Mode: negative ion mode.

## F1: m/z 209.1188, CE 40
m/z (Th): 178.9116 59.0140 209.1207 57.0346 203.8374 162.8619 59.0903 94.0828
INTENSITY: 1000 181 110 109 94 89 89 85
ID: Tentative composition C12H17O3-. Much of the strong signal is not assigned to this ion. The spectrum may be mixed. Eluted at 11.4 min.

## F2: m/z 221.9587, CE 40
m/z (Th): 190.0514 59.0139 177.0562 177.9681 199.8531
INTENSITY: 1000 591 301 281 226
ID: No annotation. The spectrum may be mixed. Eluted at 11.2 min.

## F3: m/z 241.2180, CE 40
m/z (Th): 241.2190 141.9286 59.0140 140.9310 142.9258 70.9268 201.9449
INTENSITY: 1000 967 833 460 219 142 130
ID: Likely formula C15H30O2 ([M-H]-, ion C15H29O2-). Much of the strong signal is not assigned to this ion. The spectrum may be mixed. Eluted at 11.0 min.

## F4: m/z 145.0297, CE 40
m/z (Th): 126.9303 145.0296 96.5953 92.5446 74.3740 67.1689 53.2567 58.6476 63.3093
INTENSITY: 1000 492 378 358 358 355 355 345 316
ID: Composition C9H5O2-; not identified further. A better scan would help confirm this. Much of the strong signal is not assigned to this ion. Eluted at 10.9 min.

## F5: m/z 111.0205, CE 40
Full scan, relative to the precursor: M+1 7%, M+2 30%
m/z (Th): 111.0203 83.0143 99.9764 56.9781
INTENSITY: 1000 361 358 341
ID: Tentative composition C4H3N2O2-. Eluted at 10.4 min.

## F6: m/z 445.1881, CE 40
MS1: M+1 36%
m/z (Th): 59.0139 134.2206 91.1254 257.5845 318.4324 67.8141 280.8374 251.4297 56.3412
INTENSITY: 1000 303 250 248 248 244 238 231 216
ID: Tentative composition C24H29O8-. Much of the strong signal is not assigned to this ion. Eluted at 11.8 min.

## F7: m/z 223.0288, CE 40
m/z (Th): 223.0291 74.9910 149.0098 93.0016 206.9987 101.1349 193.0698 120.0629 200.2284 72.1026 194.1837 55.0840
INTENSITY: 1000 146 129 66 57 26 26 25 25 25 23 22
ion: [C7H11O6S- (precursor)] [C2H3OS- (loss of C5H8O5)] [C4H5O6- (loss of C3H6S)] [C2H5O2S- (loss of C5H6O4)] - - - - - - - -
ID: Composition C7H11O6S-; not identified further. A better scan would help confirm this. The spectrum may be mixed. Eluted at 10.5 min.

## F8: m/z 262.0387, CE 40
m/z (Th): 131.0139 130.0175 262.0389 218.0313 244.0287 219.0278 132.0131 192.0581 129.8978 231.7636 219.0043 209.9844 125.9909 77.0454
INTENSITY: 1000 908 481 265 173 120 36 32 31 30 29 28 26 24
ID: Likely metal adduct ion. Eluted at 9.8 min.

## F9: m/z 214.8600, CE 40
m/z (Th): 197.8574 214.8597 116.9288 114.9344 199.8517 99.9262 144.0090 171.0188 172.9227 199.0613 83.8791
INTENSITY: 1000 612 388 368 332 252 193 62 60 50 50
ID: Likely inorganic or metal-containing ion. The spectrum may be mixed. Eluted at 10.7 min.

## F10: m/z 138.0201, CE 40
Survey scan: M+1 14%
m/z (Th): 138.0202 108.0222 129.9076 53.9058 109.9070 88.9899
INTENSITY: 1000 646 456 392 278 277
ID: Likely formula C6H5NO3 ([M-H]-, ion C6H4NO3-). Eluted at 9.9 min.

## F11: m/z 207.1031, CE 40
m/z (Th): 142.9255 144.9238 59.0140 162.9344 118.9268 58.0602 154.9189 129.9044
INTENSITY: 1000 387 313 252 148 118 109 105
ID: Tentative composition C12H15O3-. Much of the strong signal is not assigned to this ion. The spectrum may be mixed. Eluted at 10.0 min.

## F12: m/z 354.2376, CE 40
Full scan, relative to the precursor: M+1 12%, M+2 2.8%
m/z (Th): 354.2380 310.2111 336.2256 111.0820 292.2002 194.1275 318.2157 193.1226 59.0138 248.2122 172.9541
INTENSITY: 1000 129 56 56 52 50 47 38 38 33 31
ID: Tentative composition C20H33O5-. What was isolated is the M+1 isotope of that ion. Eluted at 11.5 min.

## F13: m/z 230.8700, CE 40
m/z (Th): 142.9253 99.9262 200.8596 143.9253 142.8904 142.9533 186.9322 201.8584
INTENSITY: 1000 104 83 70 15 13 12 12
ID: Likely inorganic or metal-containing ion. The spectrum may be mixed. Eluted at 11.6 min.

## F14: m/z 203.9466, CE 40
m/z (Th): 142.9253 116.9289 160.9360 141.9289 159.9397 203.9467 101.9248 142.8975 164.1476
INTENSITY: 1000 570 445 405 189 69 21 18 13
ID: Likely inorganic or metal-containing ion. Eluted at 10.0 min.

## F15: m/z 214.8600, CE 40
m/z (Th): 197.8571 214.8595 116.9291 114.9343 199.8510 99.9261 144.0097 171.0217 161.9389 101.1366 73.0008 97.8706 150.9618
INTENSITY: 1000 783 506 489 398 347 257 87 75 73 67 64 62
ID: Likely inorganic or metal-containing ion. The spectrum may be mixed. Eluted at 10.4 min.

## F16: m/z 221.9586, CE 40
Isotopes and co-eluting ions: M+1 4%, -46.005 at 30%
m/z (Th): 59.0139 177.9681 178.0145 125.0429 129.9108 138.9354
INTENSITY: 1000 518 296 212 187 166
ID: Precursor loses CO2 to 177.9681. Eluted at 9.7 min.

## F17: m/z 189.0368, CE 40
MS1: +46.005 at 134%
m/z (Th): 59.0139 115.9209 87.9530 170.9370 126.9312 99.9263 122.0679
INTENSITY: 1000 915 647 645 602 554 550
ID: Likely inorganic or metal-containing ion. Eluted at 10.0 min.

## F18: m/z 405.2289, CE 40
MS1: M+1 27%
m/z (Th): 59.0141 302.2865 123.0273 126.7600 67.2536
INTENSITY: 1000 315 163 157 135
ion: [C2H3O2-] - - - -
ID: Tentative composition C23H33O6-. Eluted at 11.7 min.

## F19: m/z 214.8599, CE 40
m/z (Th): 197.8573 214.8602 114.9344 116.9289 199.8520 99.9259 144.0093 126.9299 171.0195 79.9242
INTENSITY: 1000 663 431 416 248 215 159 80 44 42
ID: Likely inorganic or metal-containing ion. The spectrum may be mixed. Eluted at 11.3 min.

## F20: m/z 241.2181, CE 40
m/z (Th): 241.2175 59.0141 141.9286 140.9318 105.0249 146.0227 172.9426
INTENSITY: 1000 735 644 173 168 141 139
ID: Likely formula C15H30O2 ([M-H]-, ion C15H29O2-). The spectrum may be mixed. Eluted at 11.4 min.

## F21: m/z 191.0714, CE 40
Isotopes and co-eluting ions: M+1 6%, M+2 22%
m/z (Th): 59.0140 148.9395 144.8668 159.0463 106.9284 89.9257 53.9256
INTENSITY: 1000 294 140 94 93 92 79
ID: Ranked ion formulas (unconfirmed): C11H11O3- (score 0.53, explains 32%). The first would be C11H12O3 as [M-H]-. Assuming C11H11O3-: fragments: 159.0463 C10H7O2-, 59.0140 C2H3O2-. Eluted at 11.0 min.

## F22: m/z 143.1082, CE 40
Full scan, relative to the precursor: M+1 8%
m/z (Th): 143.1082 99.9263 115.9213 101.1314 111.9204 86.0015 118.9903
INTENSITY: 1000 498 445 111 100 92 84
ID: Tentative composition C8H15O2-. Eluted at 10.8 min.

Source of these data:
MS platform: Thermo Q Exactive HF hybrid Orbitrap
Study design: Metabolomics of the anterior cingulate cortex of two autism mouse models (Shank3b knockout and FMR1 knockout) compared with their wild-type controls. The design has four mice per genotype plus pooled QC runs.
Preparation in this study: Cortex ground in liquid nitrogen, extracted with 80% methanol, diluted to 53% methanol, centrifuged. Reversed-phase UHPLC (Hypersil GOLD aQ) on Q Exactive HF, positive and negative modes; Compound Discoverer 3.1.
Run type: pooled QC
Sample metadata: chromatography: Reversed phase; Thermo Hypersil GOLD aQ (100 x 2.1mm,1.9um); material: Brain cortex
Dataset: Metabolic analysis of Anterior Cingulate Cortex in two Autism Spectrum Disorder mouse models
